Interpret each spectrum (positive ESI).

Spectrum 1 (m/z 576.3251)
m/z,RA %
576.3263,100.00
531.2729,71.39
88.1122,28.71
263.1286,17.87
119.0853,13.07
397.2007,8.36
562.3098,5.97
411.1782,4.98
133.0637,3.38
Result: Candidate ion formulas, none certain: C26H52NNaO9P+ (score 0.28, explains 92%). Fragments with one fitting formula: 119.0853 C9H11+, 88.1122 C5H14N+. tR 2.2 min.

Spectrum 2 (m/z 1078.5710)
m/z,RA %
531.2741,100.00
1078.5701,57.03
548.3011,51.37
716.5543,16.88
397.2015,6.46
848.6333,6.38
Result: Ion formula probably C66H80NO12+. Another ion of the same compound would help confirm this. Some main peaks are unassigned, so the spectrum may be mixed. tR 2.2 min.

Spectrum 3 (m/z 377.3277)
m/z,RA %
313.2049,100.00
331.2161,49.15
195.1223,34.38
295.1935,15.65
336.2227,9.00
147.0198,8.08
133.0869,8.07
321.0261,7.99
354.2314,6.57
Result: Ion formula probably C21H45O5+. tR 2.2 min.

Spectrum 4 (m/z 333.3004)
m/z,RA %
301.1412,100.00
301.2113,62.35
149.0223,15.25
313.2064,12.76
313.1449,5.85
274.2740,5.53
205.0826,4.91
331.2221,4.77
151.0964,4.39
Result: Composition C19H41O4+; not identified further. Another ion of the same compound would help confirm this. Some main peaks are unassigned, so the spectrum may be mixed. tR 2.2 min.

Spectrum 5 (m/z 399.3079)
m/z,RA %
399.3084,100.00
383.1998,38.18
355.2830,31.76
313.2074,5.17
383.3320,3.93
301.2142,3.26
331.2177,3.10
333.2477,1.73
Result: Ion formula probably C21H44NaO5+. Another ion of the same compound would help confirm this. tR 2.2 min.

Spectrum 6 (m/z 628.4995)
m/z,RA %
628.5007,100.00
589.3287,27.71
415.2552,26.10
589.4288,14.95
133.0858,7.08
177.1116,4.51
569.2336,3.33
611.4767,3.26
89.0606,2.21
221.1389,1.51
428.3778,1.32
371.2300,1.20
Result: Fragment formulas: 415.2552 C18H39O10+, 177.1116 C8H17O4+, 133.0858 C6H13O3+. Composition C32H70NO10+; not identified further. tR 2.2 min.

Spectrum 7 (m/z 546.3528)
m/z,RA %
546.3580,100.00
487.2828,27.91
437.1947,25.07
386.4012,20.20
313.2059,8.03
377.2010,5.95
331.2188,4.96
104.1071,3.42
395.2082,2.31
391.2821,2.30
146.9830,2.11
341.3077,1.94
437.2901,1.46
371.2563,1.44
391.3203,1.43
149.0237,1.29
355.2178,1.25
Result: Tentatively the lipid LPC 18:0 or its isomer PC O-18:0 (C26H54NO7P, [M+Na]+). Estimated probability 0.58. tR 2.3 min.

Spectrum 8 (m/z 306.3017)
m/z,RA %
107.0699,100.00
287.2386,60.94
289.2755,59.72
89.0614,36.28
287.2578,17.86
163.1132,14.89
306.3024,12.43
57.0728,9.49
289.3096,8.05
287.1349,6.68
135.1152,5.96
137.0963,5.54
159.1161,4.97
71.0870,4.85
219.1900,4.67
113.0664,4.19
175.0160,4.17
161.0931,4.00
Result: Mass differences fit NH3 to 289.2755. Fragments with one fitting formula: 107.0699 C4H11O3+. tR 2.3 min.

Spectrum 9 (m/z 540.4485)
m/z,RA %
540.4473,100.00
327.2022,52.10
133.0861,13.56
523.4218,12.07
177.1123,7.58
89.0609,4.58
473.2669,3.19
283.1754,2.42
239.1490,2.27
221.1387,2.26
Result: Likely formula C28H58O8 ([M+NH4]+, ion C28H62NO8+). Estimated probability 0.87. tR 2.4 min.
Chance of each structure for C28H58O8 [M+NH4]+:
CCCCCCCCCCCCCCOCCOCCOCCOCCOCCOCCOCCO, p=0.26
CCCCCCCCCCCCC(C)OCCOCCOCCOCCOCCOCCOCCO (in silico), p=0.06
not listed, p=0.68

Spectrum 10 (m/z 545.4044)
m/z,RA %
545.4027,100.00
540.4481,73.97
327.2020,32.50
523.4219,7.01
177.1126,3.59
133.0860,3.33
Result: Ion formula probably C28H58NaO8+. Another ion of the same compound would help confirm this. tR 2.4 min.

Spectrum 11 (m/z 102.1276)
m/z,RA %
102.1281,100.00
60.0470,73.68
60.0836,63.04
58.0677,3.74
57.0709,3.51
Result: Ion formula probably C6H16N+. Some main peaks are unassigned, so the spectrum may be mixed. tR 2.4 min.

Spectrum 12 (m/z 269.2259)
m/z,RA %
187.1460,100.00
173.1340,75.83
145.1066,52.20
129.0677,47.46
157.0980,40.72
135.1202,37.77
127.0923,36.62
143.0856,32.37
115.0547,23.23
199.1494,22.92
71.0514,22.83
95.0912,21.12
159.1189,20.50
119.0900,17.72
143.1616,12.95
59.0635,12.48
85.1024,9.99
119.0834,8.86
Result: Fragments with one fitting formula: 173.1340 C13H17+, 143.0856 C11H11+, 115.0547 C9H7+, 85.1024 C6H13+. tR 2.4 min.

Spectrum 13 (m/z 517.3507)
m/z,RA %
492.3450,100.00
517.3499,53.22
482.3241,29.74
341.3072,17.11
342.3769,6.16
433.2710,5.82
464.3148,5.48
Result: Composition C26H54KO7+; not identified further. Another ion of the same compound would help confirm this. tR 2.5 min.

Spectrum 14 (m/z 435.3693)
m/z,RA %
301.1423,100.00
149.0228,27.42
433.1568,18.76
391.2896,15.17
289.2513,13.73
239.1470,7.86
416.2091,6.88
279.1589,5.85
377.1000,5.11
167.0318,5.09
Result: Composition C24H51O6+; not identified further. Another ion of the same compound would help confirm this. Some main peaks are unassigned, so the spectrum may be mixed. tR 2.5 min.

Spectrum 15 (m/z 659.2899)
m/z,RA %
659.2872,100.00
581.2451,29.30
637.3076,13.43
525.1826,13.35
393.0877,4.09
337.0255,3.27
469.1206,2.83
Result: Assigned ions: 525.1826 C25H35O8P2+, 469.1206 C21H27O8P2+. Ion formula probably C33H50NaO8P2+. Estimated probability 0.66. tR 2.5 min.
Chance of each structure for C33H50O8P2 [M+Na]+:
CC(C)(C)c1ccc(OP2(=O)OCC3(CO2)COP(=O)(Oc2ccc(C(C)(C)C)cc2C(C)(C)C)OC3)c(C(C)(C)C)c1, p=0.48
not listed, p=0.52

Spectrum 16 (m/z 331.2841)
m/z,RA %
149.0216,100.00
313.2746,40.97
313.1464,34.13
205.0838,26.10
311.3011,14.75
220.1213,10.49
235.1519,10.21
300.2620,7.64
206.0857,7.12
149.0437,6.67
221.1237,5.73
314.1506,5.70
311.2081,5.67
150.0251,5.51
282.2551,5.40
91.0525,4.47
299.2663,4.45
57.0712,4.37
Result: Ion formula probably C19H39O4+. Some main peaks are unassigned, so the spectrum may be mixed. tR 2.5 min.

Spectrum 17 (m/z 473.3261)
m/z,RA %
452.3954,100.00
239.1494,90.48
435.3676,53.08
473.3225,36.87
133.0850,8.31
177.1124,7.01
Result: Composition C24H50KO6+; not identified further. Another ion of the same compound would help confirm this. Some main peaks are unassigned, so the spectrum may be mixed. tR 2.5 min.

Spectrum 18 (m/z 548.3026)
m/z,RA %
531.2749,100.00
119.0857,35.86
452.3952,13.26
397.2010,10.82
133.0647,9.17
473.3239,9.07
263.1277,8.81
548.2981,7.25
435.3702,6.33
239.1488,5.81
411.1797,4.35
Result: Assigned ions: 531.2749 C33H39O6+, 119.0857 C9H11+. Likely formula C33H38O6 ([M+NH4]+, ion C33H42NO6+). Estimated probability 0.89. tR 2.5 min.

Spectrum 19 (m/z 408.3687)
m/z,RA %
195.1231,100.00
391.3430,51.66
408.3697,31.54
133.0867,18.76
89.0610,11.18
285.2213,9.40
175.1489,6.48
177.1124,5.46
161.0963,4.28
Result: Fragments: 391.3430 C22H47O5+, 195.1231 C8H19O5+. Tentatively 2-[2-[2-(2-tetradecoxyethoxy)ethoxy]ethoxy]ethanol, CCCCCCCCCCCCCCOCCOCCOCCOCCO or a related isomer (C22H46O5, [M+NH4]+). Estimated probability 0.50. tR 2.6 min.
Chance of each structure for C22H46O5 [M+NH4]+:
2-[2-[2-(2-tetradecoxyethoxy)ethoxy]ethoxy]ethanol, CCCCCCCCCCCCCCOCCOCCOCCOCCO, p=0.50
not listed, p=0.50

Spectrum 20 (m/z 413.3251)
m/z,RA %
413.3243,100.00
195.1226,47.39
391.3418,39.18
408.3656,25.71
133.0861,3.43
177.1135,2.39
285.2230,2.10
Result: Composition C22H46NaO5+; not identified further. Another ion of the same compound would help confirm this. tR 2.6 min.

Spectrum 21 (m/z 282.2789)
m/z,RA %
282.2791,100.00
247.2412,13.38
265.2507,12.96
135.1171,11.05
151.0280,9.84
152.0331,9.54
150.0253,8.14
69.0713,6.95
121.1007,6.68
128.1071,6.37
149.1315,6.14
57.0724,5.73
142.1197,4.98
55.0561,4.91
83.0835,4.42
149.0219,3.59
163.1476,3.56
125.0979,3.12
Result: Main product ions: 247.2412 C18H31+, 135.1171 C10H15+. Ion formula probably C18H36NO+. tR 2.6 min.

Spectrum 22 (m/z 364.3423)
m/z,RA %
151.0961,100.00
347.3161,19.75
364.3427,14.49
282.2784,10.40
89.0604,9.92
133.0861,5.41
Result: Fragments: 347.3161 C20H43O4+, 282.2784 C18H36NO+, 151.0961 C6H15O4+. [M+NH4]+ of C20H42O4; probably 2-[2-(2-tetradecoxyethoxy)ethoxy]ethanol, CCCCCCCCCCCCCCOCCOCCOCCO or a near isomer. Estimated probability 0.71. tR 2.6 min.
Chance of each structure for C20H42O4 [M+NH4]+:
2-[2-(2-tetradecoxyethoxy)ethoxy]ethanol, CCCCCCCCCCCCCCOCCOCCOCCO, p=0.71
not listed, p=0.29

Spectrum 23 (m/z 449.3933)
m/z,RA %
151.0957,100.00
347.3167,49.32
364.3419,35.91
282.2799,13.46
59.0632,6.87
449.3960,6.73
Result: Ion formula probably C24H53N2O5+. Another ion of the same compound would help confirm this. Estimated probability 0.68. tR 2.6 min.

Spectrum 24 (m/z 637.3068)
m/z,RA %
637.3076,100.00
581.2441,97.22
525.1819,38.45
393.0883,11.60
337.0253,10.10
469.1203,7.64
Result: Ion formula probably C33H51O8P2+. Another ion of the same compound would help confirm this. Estimated probability 0.76. tR 2.7 min.

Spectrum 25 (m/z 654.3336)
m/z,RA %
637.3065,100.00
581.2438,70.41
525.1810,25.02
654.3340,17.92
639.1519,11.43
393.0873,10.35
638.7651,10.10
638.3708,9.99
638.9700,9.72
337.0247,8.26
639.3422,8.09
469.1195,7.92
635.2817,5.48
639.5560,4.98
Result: Fragments: 637.3065 C33H51O8P2+, 581.2438 C29H43O8P2+, 525.1810 C25H35O8P2+, 469.1195 C21H27O8P2+, 393.0873 C15H23O8P2+. [M+NH4]+ of C33H50O8P2; best candidate, uncertain: CC(C)(C)c1ccc(OP2(=O)OCC3(CO2)COP(=O)(Oc2ccc(C(C)(C)C)cc2C(C)(C)C)OC3)c(C(C)(C)C)c1. Estimated probability 0.62. tR 2.7 min.
Chance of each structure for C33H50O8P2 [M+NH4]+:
CC(C)(C)c1ccc(OP2(=O)OCC3(CO2)COP(=O)(Oc2ccc(C(C)(C)C)cc2C(C)(C)C)OC3)c(C(C)(C)C)c1, p=0.62
not listed, p=0.38

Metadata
Organism or sample type: Mus musculus
Material: retinal tissue
Time: 1 year old
Genotype: wild type
Dataset: Metabolomics Workbench ST000682 - GNPS - Retinal tissue knockout to study efflux of cholesterol (AGCA1/G1 double KO - TY and LysM cre) - part II
Keywords: Metabolomics Workbench, ST000682, MS analysis
